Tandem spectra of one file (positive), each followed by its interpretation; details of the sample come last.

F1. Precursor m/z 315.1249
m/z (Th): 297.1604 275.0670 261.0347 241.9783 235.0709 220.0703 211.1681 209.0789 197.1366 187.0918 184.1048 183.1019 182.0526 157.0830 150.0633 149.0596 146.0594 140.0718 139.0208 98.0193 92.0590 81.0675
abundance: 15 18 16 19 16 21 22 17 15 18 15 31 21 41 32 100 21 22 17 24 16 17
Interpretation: Tentative composition C18H19O5+. This scan alone may not settle the call. Much of the strong signal is not assigned to this ion. RT = 47 s

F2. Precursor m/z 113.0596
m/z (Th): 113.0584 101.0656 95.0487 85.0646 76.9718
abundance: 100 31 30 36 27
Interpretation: Ion C6H9O2+, likely [M+H]+ of C6H8O2; structure open. RT = 48 s.
Possible structures for C6H8O2 [M+H]+ (probability): 2,5-Dimethylfuran-3(2H)-one, CC1=CC(=O)C(C)O1 (0.26); 2-methylpent-2-enedial, CC(C=O)=CCC=O (0.06); hex-2-enedial, O=CC=CCCC=O (0.05); 4-oxohex-2-enal, CCC(=O)C=CC=O (0.04); 4-hydroxyhexa-3,5-dienal, C=CC(O)=CCC=O (0.04); something else (0.55)
Peak assignments: 113.0584 precursor; 95.0487 C6H7O+; 85.0646 C5H9O+

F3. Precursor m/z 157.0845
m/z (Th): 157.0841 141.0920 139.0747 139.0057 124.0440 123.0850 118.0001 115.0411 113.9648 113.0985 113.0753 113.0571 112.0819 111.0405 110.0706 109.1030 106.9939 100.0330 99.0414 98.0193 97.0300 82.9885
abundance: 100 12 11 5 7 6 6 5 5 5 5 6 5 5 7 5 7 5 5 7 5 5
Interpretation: Tentative composition C6H14NaO3+. This scan alone may not settle the call. RT = 49 s

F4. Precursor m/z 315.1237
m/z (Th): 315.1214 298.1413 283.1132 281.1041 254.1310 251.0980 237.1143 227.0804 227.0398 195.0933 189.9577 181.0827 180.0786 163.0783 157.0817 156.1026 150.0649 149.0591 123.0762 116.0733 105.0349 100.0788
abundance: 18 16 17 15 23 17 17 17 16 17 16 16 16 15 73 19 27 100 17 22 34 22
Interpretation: Ion C18H19O5+, likely [M+H]+ of C18H18O5; structure open. Much of the strong signal is not assigned to this ion. RT = 51 s

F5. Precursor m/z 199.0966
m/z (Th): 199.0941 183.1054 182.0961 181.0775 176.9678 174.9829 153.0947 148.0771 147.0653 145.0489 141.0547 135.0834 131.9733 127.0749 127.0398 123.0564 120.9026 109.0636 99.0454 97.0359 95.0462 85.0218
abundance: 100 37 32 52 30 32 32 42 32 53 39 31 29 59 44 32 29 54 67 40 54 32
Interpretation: Fragments with one fitting formula: 127.0398 C6H7O3+. RT = 51 s

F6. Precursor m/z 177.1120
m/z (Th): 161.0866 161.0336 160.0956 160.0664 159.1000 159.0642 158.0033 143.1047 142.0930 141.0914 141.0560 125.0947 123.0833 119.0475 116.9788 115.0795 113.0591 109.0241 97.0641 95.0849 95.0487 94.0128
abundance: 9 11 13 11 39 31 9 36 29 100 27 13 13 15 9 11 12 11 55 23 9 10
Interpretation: Ion C8H17O4+, likely [M+H]+ of C8H16O4; structure open. RT = 55 s

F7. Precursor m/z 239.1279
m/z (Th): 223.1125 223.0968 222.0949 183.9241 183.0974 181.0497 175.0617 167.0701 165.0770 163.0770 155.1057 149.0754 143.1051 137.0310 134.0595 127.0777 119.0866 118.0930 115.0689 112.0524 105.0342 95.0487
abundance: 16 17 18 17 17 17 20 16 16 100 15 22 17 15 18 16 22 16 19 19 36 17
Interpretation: Tentative composition C13H19O4+. RT = 58 s

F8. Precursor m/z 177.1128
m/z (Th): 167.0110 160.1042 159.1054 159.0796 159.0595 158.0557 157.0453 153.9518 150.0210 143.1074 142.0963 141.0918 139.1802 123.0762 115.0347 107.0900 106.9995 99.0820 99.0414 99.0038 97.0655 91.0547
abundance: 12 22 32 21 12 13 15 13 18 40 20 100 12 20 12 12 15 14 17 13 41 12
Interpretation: Composition C8H17O4+; not identified further. Much of the strong signal is not assigned to this ion. RT = 58 s

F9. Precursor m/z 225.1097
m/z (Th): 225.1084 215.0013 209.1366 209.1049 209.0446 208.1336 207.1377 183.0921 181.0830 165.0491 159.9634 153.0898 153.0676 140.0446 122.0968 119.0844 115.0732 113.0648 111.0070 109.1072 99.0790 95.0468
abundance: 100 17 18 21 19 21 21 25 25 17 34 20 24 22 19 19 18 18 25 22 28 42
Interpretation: Tentative composition C10H18NaO4+. This scan alone may not settle the call. RT = 59 s

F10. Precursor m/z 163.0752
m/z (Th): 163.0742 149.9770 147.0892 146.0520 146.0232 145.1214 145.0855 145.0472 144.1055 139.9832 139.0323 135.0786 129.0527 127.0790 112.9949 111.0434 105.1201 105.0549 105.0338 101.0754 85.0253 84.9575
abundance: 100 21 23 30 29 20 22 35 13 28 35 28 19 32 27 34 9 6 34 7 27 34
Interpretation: Composition C10H11O2+; not identified further. This scan alone may not settle the call. RT = 60 s

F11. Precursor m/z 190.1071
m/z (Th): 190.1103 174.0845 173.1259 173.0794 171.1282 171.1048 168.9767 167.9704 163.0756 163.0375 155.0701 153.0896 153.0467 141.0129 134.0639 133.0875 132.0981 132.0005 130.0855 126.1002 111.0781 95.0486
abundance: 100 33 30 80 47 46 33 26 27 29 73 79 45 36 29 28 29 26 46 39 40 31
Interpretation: Losses from the precursor: NH3 to 173.0794, H2O + NH3 to 155.0701, C2H4O2 to 130.0855. RT = 61 s

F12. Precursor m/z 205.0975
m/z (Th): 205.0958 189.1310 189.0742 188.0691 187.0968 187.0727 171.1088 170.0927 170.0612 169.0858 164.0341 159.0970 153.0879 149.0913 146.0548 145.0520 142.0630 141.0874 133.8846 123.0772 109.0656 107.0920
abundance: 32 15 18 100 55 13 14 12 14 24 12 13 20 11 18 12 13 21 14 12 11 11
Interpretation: Composition C11H13N2O2+; not identified further. Much of the strong signal is not assigned to this ion. RT = 62 s

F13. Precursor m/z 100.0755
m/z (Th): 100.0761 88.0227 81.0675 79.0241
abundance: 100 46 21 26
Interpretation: Tentative composition C5H10NO+. This scan alone may not settle the call. RT = 64 s

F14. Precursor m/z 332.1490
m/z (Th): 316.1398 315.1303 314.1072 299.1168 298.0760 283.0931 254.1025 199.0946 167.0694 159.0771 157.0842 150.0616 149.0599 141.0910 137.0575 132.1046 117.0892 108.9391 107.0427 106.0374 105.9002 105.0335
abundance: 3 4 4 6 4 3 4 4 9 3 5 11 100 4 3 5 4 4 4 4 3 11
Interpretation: Tentative composition C18H22NO5+. RT = 64 s.
Peak assignments: 167.0694 C9H11O3+; 149.0599 C9H9O2+; 105.0335 C7H5O+

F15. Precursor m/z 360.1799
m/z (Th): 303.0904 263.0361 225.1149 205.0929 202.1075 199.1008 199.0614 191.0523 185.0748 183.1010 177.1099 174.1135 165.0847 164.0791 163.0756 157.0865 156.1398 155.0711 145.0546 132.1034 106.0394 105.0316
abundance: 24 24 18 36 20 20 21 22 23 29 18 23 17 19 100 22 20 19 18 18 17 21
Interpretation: Tentative composition C20H26NO5+. This scan alone may not settle the call. Much of the strong signal is not assigned to this ion. RT = 66 s

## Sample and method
Source: Homo sapiens
Acquired on: maXis
Preparation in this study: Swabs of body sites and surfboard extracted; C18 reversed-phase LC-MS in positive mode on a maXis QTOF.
Material: skin swab: Eye
Method: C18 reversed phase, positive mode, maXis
Dataset: Surferbiome Ireland
